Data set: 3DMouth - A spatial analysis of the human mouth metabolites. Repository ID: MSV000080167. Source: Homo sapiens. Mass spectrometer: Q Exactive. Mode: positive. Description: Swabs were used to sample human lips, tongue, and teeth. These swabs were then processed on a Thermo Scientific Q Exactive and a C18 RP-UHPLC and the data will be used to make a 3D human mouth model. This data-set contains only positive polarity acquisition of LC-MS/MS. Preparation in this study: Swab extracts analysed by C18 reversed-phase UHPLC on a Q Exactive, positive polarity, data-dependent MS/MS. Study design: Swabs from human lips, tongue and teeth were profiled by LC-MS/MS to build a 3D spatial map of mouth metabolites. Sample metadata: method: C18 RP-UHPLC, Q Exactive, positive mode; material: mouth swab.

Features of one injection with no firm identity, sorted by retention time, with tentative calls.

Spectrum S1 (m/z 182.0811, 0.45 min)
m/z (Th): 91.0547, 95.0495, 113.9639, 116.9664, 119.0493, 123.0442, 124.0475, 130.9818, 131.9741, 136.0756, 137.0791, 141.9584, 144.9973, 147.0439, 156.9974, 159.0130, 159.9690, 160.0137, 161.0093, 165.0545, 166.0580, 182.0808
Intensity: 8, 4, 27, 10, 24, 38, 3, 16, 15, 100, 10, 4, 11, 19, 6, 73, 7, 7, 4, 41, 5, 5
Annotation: [M+H]+ of C9H11NO3, probably Tyrosine, NC(Cc1ccc(O)cc1)C(=O)O. Estimated probability 0.85.
Peak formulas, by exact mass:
- 91.0547: C7H7+ benzyl/tropylium
- 119.0493: C8H7O+ (loss of CH5NO2)
- 123.0442: C7H7O2+ (loss of C2H5NO)
- 136.0756: C8H10NO+ tyrosine immonium
- 147.0439: C9H7O2+ (loss of H2O + NH3)
- 165.0545: C9H9O3+ (loss of NH3)
- 182.0808: precursor
Candidates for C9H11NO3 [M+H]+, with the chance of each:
- Tyrosine, NC(Cc1ccc(O)cc1)C(=O)O 0.85
- none of these 0.15

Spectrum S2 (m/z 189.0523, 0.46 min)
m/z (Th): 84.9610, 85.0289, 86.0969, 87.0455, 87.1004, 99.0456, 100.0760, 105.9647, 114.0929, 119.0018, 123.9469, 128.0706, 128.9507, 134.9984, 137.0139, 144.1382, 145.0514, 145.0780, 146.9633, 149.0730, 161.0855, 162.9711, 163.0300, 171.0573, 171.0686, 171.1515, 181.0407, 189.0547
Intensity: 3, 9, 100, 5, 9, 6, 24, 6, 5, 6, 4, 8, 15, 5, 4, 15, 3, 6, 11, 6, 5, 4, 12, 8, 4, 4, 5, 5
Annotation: By mass alone: 99.0456 C5H7O2+, 85.0289 C4H5O2+. No formula scored well. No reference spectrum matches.

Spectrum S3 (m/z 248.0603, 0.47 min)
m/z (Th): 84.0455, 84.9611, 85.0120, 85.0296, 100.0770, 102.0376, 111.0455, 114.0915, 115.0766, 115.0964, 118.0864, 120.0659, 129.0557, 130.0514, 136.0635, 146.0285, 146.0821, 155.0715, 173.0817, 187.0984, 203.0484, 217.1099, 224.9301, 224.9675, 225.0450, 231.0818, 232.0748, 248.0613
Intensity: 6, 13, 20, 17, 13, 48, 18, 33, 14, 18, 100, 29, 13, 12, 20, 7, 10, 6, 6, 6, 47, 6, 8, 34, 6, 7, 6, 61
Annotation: By mass alone: 118.0864 C5H12NO2+, 111.0455 C6H7O2+, 85.0296 C4H5O2+, 84.0455 C4H6NO+. No formula scored well. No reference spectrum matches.

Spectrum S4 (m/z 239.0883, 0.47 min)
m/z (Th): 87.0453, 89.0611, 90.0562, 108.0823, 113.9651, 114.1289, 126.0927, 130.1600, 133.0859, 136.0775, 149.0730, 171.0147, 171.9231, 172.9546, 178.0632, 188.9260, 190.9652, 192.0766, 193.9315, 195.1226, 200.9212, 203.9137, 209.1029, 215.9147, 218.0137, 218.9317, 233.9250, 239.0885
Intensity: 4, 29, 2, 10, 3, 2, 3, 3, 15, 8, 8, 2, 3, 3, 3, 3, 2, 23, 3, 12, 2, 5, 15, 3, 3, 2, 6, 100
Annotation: Tentative composition C10H16NaO5+. Another ion of the same compound would help confirm this.

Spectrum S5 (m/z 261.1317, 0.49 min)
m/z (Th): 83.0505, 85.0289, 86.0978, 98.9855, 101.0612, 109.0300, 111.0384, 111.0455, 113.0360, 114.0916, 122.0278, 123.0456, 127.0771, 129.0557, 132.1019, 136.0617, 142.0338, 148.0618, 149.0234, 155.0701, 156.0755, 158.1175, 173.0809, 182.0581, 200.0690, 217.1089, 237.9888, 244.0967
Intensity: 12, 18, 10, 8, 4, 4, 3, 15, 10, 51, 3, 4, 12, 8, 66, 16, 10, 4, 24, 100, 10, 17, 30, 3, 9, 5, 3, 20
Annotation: By mass alone: 86.0978 C5H12N+, 85.0289 C4H5O2+. No formula scored well. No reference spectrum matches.

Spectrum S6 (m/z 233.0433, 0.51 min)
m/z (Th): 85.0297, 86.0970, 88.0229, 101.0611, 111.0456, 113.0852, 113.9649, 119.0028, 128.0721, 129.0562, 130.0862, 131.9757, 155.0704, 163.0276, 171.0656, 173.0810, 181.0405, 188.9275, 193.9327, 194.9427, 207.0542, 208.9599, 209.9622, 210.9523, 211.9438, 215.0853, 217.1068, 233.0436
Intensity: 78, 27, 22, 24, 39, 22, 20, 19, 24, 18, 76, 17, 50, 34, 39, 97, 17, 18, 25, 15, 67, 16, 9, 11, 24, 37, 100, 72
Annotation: Likely inorganic or metal-containing ion. A better scan would help confirm this. Estimated probability 0.78.

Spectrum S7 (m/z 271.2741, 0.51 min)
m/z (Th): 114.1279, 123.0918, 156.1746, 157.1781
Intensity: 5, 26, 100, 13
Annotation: Ion C16H35N2O+, likely [M+H]+ of C16H34N2O; structure open. Estimated probability 0.86.
Peak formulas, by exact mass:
- 114.1279: C7H16N+
- 156.1746: C10H22N+

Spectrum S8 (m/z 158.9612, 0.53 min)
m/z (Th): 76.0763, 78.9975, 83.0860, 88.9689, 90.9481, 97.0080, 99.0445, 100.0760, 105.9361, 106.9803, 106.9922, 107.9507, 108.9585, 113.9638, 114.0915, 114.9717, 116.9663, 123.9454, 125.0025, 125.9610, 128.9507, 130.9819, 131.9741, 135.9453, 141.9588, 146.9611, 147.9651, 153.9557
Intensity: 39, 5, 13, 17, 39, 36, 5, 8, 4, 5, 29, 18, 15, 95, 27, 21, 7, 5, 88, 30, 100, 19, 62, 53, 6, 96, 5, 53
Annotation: Likely inorganic or metal-containing ion. Estimated probability 0.80.
